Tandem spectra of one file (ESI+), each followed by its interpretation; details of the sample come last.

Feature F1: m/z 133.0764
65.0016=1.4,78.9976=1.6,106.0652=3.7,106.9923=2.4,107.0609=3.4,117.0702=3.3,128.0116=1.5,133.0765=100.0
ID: Composition C8H9N2+; not identified further. A better scan would help confirm this. tR 44 s.

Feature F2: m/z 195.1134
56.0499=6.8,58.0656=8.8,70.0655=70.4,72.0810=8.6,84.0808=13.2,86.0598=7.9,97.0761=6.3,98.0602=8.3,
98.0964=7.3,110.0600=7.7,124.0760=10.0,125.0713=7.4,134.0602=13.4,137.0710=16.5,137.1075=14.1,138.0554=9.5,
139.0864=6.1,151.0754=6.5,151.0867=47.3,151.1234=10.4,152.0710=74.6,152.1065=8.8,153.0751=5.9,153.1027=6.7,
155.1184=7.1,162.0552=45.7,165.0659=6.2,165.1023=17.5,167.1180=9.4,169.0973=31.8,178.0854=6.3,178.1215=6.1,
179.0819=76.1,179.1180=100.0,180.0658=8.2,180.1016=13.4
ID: Best ion formula, uncertain: C10H15N2O2+. A better scan would help confirm this. Estimated probability 0.73. tR 41 s.
Peaks: 179.0819 C9H11N2O2+ (loss of CH4); 169.0973 C8H13N2O2+ (loss of C2H2); 167.1180 C9H15N2O+ (loss of CO); 165.1023 C9H13N2O+ (loss of CH2O); 165.0659 C8H9N2O2+ (loss of C2H6); 153.1027 C8H13N2O+ (loss of C2H2O); 152.1065 C9H14NO+ (loss of HNCO); 152.0710 C8H10NO2+ (loss of C2H5N); 151.1234 C9H15N2+ (loss of CO2); 151.0867 C8H11N2O+ (loss of C2H4O); 151.0754 C9H11O2+ (loss of CH4N2); 139.0864 C7H11N2O+ (loss of C3H4O); 138.0554 C7H8NO2+ (loss of C3H7N); 137.1075 C8H13N2+ (loss of C2H2O2); 137.0710 C7H9N2O+ (loss of C3H6O); 134.0602 C8H8NO+ (loss of C2H7NO); 125.0713 C6H9N2O+ (loss of C4H6O); 124.0760 C7H10NO+ (loss of C3H5NO); 110.0600 C6H8NO+ (loss of C4H7NO); 98.0964 C6H12N+ (loss of C4H3NO2); 98.0602 C5H8NO+ (loss of C5H7NO); 97.0761 C5H9N2+ (loss of C5H6O2); 86.0598 C4H8NO+; 84.0808 C5H10N+; 72.0810 C4H10N+; 70.0655 C4H8N+; 58.0656 C3H8N+; 56.0499 C3H6N+
Chance of each structure for C10H14N2O2 [M+H]+: O=C1C2CCCN2C(=O)C2CCCN12: 0.17; other: 0.83

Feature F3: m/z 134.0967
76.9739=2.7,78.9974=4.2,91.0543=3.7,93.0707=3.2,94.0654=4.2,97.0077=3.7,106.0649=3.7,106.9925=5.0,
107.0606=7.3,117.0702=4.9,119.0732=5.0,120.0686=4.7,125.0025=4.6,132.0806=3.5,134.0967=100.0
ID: Composition C9H12N+; not identified further. Possibly formed in the source. tR 43 s.

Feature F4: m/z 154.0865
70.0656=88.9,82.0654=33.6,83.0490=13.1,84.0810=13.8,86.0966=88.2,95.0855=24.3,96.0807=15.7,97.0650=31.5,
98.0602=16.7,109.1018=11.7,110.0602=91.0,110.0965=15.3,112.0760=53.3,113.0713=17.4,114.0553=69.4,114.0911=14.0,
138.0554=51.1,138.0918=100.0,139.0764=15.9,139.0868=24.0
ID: Best ion formula, uncertain: C8H12NO2+. Estimated probability 0.89. tR 44 s.
Peaks: 138.0554 C7H8NO2+ (loss of CH4); 114.0553 C5H8NO2+ (loss of C3H4); 112.0760 C6H10NO+ (loss of C2H2O); 110.0965 C7H12N+ (loss of CO2); 110.0602 C6H8NO+ (loss of C2H4O); 98.0602 C5H8NO+ (loss of C3H4O); 97.0650 C6H9O+ (loss of C2H3NO); 96.0807 C6H10N+ (loss of C2H2O2); 95.0855 C7H11+ (loss of CHNO2); 84.0810 C5H10N+ (loss of C3H2O2); 83.0490 C5H7O+ (loss of C3H5NO); 82.0654 C5H8N+ (loss of C3H4O2); 70.0656 C4H8N+ (loss of C4H4O2)

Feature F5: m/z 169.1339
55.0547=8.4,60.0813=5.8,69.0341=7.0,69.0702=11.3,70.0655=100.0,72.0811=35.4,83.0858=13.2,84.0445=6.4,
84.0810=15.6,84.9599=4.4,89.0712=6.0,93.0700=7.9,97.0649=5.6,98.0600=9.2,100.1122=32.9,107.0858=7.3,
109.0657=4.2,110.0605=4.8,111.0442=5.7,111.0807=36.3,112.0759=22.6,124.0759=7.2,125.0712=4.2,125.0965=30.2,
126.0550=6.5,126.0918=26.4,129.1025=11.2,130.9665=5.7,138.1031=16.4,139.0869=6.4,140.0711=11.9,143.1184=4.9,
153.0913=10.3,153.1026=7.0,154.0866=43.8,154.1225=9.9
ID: C9H17N2O+; most likely C9H16N2O as [M+H]+. No structure assigned. Estimated probability 0.85. tR 46 s.
Peaks: 153.1026 C8H13N2O+ (loss of CH4); 143.1184 C7H15N2O+ (loss of C2H2); 139.0869 C7H11N2O+ (loss of C2H6); 129.1025 C6H13N2O+ (loss of C3H4); 126.0918 C7H12NO+ (loss of C2H5N); 125.0965 C8H13O+ (loss of CH4N2); 125.0712 C6H9N2O+ (loss of C3H8); 124.0759 C7H10NO+ (loss of C2H7N); 112.0759 C6H10NO+ (loss of C3H7N); 111.0807 C7H11O+ (loss of C2H6N2); 110.0605 C6H8NO+ (loss of C3H9N); 109.0657 C7H9O+ (loss of C2H8N2); 107.0858 C8H11+ (loss of CH6N2O); 100.1122 C6H14N+ (loss of C3H3NO); 98.0600 C5H8NO+ (loss of C4H9N); 97.0649 C6H9O+ (loss of C3H8N2); 93.0700 C7H9+ (loss of C2H8N2O); 89.0712 C3H9N2O+ (loss of C6H8); 84.0810 C5H10N+ (loss of C4H7NO); 84.0445 C4H6NO+ (loss of C5H11N); 83.0858 C6H11+ (loss of C3H6N2O); 72.0811 C4H10N+ (loss of C5H7NO); 70.0655 C4H8N+ (loss of C5H9NO); 69.0702 C5H9+; 69.0341 C4H5O+; 60.0813 C3H10N+; 55.0547 C4H7+

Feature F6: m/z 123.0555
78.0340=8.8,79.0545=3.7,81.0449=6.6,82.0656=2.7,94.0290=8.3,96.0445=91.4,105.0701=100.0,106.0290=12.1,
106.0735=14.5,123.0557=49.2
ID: C6H7N2O+; most likely C6H6N2O as [M+H]+. No structure assigned. tR 44 s.

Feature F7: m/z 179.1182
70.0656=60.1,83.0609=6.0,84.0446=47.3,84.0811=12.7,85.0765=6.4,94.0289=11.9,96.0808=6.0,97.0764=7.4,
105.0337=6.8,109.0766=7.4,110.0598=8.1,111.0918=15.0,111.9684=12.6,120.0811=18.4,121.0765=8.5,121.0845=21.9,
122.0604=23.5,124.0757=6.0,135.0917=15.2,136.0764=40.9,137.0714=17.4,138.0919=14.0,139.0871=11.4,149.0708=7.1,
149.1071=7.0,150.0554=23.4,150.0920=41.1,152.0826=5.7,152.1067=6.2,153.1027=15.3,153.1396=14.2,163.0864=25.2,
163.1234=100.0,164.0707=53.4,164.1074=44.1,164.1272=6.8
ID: Best ion formula, uncertain: C10H15N2O+. Possibly formed in the source. Estimated probability 0.88. tR 44 s.
Peaks: 163.0864 C9H11N2O+ (loss of CH4); 153.1027 C8H13N2O+ (loss of C2H2); 152.1067 C9H14NO+ (loss of HCN); 150.0920 C9H12NO+ (loss of CH3N); 149.1071 C9H13N2+ (loss of CH2O); 149.0708 C8H9N2O+ (loss of C2H6); 139.0871 C7H11N2O+ (loss of C3H4); 138.0919 C8H12NO+ (loss of C2H3N); 137.0714 C7H9N2O+ (loss of C3H6); 136.0764 C8H10NO+ (loss of C2H5N); 135.0917 C8H11N2+ (loss of C2H4O); 124.0757 C7H10NO+ (loss of C3H5N); 122.0604 C7H8NO+ (loss of C3H7N); 121.0765 C7H9N2+ (loss of C3H6O); 120.0811 C8H10N+ (loss of C2H5NO); 111.0918 C6H11N2+ (loss of C4H4O); 110.0598 C6H8NO+ (loss of C4H7N); 109.0766 C6H9N2+ (loss of C4H6O); 105.0337 C7H5O+ (loss of C3H10N2); 97.0764 C5H9N2+ (loss of C5H6O); 96.0808 C6H10N+ (loss of C4H5NO); 94.0289 C5H4NO+ (loss of C5H11N); 85.0765 C4H9N2+ (loss of C6H6O); 84.0811 C5H10N+ (loss of C5H5NO); 84.0446 C4H6NO+ (loss of C6H9N); 83.0609 C4H7N2+ (loss of C6H8O); 70.0656 C4H8N+

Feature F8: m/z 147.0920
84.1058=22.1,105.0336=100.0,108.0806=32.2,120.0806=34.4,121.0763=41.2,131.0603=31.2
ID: Best ion formula, uncertain: C9H11N2+. A better scan would help confirm this. Estimated probability 0.85. tR 46 s.
Peaks: 131.0603 C8H7N2+ (loss of CH4); 121.0763 C7H9N2+ (loss of C2H2); 120.0806 C8H10N+ (loss of HCN); 108.0806 C7H10N+ (loss of C2HN)
Chance of each structure: Dimethylbenzimidazole, Cc1cc2nc[nH]c2cc1C as [M+H]+: 0.08; N',N'-dimethylbenzohydrazide, CN(C)NC(=O)c1ccccc1 as [M+H-H2O]+: 0.03; N-(2-aminoethyl)benzamide, NCCNC(=O)c1ccccc1 as [M+H-H2O]+: 0.03; other: 0.86

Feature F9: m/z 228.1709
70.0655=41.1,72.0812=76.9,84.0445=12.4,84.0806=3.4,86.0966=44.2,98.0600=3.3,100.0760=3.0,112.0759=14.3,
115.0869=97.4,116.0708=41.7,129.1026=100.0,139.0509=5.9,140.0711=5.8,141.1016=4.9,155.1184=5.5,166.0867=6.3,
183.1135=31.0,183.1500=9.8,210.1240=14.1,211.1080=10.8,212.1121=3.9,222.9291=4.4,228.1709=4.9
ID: Best ion formula, uncertain: C11H22N3O2+. Estimated probability 0.87. tR 45 s.
Peaks: 228.1709 precursor; 183.1500 C10H19N2O+ (loss of CH3NO); 183.1135 C9H15N2O2+ (loss of C2H7N); 155.1184 C8H15N2O+ (loss of C3H7NO); 141.1016 C7H13N2O+ (loss of C4H9NO); 140.0711 C7H10NO2+ (loss of C4H12N2); 129.1026 C6H13N2O+ (loss of C5H9NO); 116.0708 C5H10NO2+; 115.0869 C5H11N2O+; 112.0759 C6H10NO+; 86.0966 C5H12N+; 84.0445 C4H6NO+; 72.0812 C4H10N+; 70.0655 C4H8N+

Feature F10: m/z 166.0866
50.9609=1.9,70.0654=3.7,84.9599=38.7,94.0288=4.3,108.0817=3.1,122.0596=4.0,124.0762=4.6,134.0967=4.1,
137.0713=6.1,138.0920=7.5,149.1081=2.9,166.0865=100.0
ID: Best ion formula, uncertain: C9H12NO2+. tR 47 s.

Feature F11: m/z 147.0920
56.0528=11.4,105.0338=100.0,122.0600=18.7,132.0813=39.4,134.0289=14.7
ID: Best ion formula, uncertain: C9H11N2+. A better scan would help confirm this. Much of the strong signal is not assigned to this ion. tR 47 s.

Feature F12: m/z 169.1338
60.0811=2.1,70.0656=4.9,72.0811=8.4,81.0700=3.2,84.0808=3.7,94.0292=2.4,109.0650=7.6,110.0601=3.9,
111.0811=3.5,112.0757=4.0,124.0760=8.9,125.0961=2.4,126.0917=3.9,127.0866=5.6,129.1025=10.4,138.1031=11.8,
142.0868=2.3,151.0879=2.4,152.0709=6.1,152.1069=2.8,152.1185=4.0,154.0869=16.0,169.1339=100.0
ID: Best ion formula, uncertain: C9H17N2O+. Possibly formed in the source. Estimated probability 0.68. tR 43 s.
Peaks: 169.1339 precursor; 152.1069 C9H14NO+ (loss of NH3); 129.1025 C6H13N2O+ (loss of C3H4); 127.0866 C6H11N2O+ (loss of C3H6); 126.0917 C7H12NO+ (loss of C2H5N); 125.0961 C8H13O+ (loss of CH4N2); 124.0760 C7H10NO+ (loss of C2H7N); 112.0757 C6H10NO+ (loss of C3H7N); 111.0811 C7H11O+ (loss of C2H6N2); 110.0601 C6H8NO+ (loss of C3H9N); 109.0650 C7H9O+ (loss of C2H8N2); 84.0808 C5H10N+ (loss of C4H7NO); 81.0700 C6H9+ (loss of C3H8N2O); 72.0811 C4H10N+ (loss of C5H7NO); 70.0656 C4H8N+ (loss of C5H9NO); 60.0811 C3H10N+

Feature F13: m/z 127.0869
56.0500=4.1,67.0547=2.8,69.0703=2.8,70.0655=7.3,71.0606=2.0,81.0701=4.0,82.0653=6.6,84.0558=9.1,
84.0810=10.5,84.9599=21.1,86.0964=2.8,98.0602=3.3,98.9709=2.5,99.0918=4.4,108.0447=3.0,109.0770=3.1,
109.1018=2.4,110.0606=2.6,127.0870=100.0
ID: Composition C6H11N2O+; not identified further. Possibly formed in the source. Estimated probability 0.94. tR 45 s.
Peaks: 127.0870 precursor; 110.0606 C6H8NO+ (loss of NH3); 109.0770 C6H9N2+ (loss of H2O); 99.0918 C5H11N2+ (loss of CO); 98.0602 C5H8NO+ (loss of CH3N); 84.0810 C5H10N+ (loss of HNCO); 82.0653 C5H8N+ (loss of CH3NO); 71.0606 C3H7N2+ (loss of C3H4O); 70.0655 C4H8N+ (loss of C2H3NO); 69.0703 C5H9+ (loss of CH2N2O); 67.0547 C5H7+ (loss of CH4N2O); 56.0500 C3H6N+ (loss of C3H5NO)

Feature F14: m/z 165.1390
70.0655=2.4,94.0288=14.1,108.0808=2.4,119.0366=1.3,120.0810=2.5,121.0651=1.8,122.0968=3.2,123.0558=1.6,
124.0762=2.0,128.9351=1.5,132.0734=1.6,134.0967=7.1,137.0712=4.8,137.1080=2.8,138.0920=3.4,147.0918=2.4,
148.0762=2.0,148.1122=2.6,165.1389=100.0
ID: Best ion formula, uncertain: C10H17N2+. The call may need more than this one scan. tR 46 s.

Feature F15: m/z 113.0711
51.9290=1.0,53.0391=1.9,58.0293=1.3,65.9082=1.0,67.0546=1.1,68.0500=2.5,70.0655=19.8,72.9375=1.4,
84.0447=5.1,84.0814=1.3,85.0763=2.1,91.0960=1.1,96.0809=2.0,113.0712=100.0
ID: C5H9N2O+; most likely C5H8N2O as [M+H]+. No structure assigned. Estimated probability 0.90. tR 44 s.
Peaks: 113.0712 precursor; 85.0763 C4H9N2+ (loss of CO); 84.0447 C4H6NO+ (loss of CH3N); 70.0655 C4H8N+ (loss of HNCO); 68.0500 C4H6N+ (loss of CH3NO); 58.0293 C2H4NO+ (loss of C3H5N); 53.0391 C4H5+ (loss of CH4N2O)
Chance of each structure for C5H8N2O [M+H]+: 4-methyl-5,6-dihydro-1H-pyrimidin-2-one, CC1=NC(=O)NCC1: 0.23; other: 0.77

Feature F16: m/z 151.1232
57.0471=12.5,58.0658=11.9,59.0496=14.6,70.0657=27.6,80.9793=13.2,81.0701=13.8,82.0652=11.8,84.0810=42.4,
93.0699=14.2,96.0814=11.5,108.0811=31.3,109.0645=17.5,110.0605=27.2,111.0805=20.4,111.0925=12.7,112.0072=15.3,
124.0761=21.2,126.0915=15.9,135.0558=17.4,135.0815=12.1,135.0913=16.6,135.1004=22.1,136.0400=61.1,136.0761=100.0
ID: Best ion formula, uncertain: C9H15N2+. A better scan would help confirm this. Much of the strong signal is not assigned to this ion. tR 43 s.

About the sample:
Species: Homo sapiens
Acquired on: Q Exactive
Preparation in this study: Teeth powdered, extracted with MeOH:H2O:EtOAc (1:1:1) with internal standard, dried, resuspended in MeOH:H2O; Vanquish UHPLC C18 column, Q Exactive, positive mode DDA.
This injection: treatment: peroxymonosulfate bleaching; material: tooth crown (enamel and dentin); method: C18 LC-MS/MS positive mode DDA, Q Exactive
Data set: phase 3 300 human teeth samples
